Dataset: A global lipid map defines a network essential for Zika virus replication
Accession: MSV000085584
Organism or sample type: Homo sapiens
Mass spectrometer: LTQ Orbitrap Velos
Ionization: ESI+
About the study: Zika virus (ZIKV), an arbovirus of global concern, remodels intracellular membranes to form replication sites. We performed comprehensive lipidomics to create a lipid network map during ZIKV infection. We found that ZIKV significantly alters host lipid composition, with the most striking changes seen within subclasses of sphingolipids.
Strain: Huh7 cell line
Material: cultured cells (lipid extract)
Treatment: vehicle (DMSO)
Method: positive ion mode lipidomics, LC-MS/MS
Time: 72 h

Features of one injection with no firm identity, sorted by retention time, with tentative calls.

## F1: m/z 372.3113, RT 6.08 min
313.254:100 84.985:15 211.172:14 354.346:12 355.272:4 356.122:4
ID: Composition C21H42NO4+; not identified further. A better scan would help confirm this. Some main peaks are unassigned, so the spectrum may be mixed.

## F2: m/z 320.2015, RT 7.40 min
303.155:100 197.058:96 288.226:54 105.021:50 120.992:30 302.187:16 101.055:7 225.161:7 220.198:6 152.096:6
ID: Best ion formula, uncertain: C22H26NO+. A better scan would help confirm this. Some main peaks are unassigned, so the spectrum may be mixed.

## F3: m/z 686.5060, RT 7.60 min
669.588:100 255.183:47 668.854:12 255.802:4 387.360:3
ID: Composition C34H72NO12+; not identified further. A better scan would help confirm this. Some main peaks are unassigned, so the spectrum may be mixed.

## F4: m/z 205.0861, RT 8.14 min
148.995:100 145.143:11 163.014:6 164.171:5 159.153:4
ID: Likely inorganic or metal-containing ion. A better scan would help confirm this. (p = 0.78)

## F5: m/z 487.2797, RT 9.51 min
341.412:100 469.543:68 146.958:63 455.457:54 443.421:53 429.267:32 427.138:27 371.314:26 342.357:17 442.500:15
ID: Best ion formula, uncertain: C23H45NaO7P+. A better scan would help confirm this. Some main peaks are unassigned, so the spectrum may be mixed.

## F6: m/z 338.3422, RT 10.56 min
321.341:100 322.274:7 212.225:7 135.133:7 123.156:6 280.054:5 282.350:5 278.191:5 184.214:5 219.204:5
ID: Best ion formula, uncertain: C22H44NO+. (p = 0.54)

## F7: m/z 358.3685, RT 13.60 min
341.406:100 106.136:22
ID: Composition C22H48NO2+; not identified further. A better scan would help confirm this.

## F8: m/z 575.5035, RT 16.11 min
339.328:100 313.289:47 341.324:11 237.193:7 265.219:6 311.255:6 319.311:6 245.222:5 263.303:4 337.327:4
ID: Composition C37H67O4+; not identified further. A better scan would help confirm this.

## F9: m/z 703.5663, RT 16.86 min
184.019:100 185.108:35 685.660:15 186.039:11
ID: Best ion formula, uncertain: C39H78N2O6P+. The selected precursor is its M+2 isotope peak.

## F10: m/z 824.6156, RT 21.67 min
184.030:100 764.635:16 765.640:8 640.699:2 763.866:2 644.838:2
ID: Ion C47H87NO8P+, likely [M+H]+ of C47H86NO8P; structure open. Class: Glycerophospholipids. (p = 0.81)

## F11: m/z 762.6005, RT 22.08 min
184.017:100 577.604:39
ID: Likely the lipid PC 34:0 (C42H84NO8P, [M+H]+). (p = 0.79).
Peak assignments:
- 184.017 C7H7NO3P+

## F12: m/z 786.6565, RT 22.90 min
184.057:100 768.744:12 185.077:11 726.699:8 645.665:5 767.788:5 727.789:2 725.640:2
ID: Best ion formula, uncertain: C45H90N2O6P+. The selected precursor is its M+1 isotope peak.

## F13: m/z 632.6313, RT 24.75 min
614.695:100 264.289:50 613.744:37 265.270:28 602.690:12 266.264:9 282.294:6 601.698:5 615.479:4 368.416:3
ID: Composition C42H82NO2+; not identified further. A better scan would help confirm this. Some main peaks are unassigned, so the spectrum may be mixed.

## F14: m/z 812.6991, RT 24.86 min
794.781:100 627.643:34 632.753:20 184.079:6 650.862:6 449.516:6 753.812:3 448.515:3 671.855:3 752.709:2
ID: Composition C48H94NO8+; not identified further. A better scan would help confirm this. Some main peaks are unassigned, so the spectrum may be mixed.

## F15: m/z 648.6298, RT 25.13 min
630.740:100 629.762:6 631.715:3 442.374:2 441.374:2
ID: Composition C42H82NO3+; not identified further. A better scan would help confirm this. Some main peaks are unassigned, so the spectrum may be mixed.

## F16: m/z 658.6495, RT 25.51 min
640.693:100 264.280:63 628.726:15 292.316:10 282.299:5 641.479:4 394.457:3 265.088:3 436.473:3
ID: Composition C44H84NO2+; not identified further. A better scan would help confirm this. Some main peaks are unassigned, so the spectrum may be mixed.

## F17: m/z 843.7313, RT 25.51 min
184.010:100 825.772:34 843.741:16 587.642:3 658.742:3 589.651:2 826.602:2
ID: Best ion formula, uncertain: C49H100N2O6P+.

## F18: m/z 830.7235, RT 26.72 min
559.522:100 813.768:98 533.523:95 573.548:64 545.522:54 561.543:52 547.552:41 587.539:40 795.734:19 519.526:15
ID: Best ion formula, uncertain: C52H96NO6+.

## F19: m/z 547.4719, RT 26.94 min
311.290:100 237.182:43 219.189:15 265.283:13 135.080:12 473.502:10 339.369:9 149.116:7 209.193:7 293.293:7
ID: Best ion formula, uncertain: C35H63O4+. A better scan would help confirm this. Some main peaks are unassigned, so the spectrum may be mixed.

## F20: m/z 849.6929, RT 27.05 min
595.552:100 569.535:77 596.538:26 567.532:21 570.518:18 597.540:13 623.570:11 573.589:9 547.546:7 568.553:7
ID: Best ion formula, uncertain: C53H94NaO6+. A better scan would help confirm this.

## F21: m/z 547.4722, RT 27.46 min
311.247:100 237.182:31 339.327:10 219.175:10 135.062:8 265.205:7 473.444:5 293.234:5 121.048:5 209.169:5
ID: Composition C35H63O4+; not identified further. A better scan would help confirm this. Some main peaks are unassigned, so the spectrum may be mixed.

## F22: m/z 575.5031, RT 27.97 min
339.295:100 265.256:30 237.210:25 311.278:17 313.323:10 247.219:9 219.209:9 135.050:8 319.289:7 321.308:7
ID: Best ion formula, uncertain: C37H67O4+. Some main peaks are unassigned, so the spectrum may be mixed.

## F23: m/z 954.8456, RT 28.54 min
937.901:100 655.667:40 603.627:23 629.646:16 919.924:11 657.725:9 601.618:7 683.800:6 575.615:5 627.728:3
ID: Best ion formula, uncertain: C61H112NO6+. A better scan would help confirm this. Some main peaks are unassigned, so the spectrum may be mixed.

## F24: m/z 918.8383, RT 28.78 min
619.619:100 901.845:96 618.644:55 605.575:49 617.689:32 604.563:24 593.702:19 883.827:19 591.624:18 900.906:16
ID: Best ion formula, uncertain: C58H110NO6+. The selected precursor is its M+2 isotope peak.

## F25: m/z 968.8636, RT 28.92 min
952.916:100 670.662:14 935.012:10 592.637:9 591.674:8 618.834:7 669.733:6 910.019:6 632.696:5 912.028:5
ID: Best ion formula, uncertain: C62H114NO6+. Some main peaks are unassigned, so the spectrum may be mixed.

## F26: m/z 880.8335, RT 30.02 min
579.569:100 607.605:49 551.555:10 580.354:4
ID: Composition C55H110NO6+; not identified further. A better scan would help confirm this.

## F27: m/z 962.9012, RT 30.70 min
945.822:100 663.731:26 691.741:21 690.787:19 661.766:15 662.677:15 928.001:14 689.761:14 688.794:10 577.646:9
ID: Best ion formula, uncertain: C61H118NO6+. The selected precursor is its M+2 isotope peak.

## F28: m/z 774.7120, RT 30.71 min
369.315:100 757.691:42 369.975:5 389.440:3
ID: Likely the lipid CE 26:4 (C53H88O2, [M+NH4]+). A better scan would help confirm this. (p = 0.75).
Peak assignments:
- 369.315 C26H41O+

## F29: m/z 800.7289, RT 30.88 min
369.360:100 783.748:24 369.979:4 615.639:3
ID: Best ion formula, uncertain: C55H94NO2+. (p = 0.59)
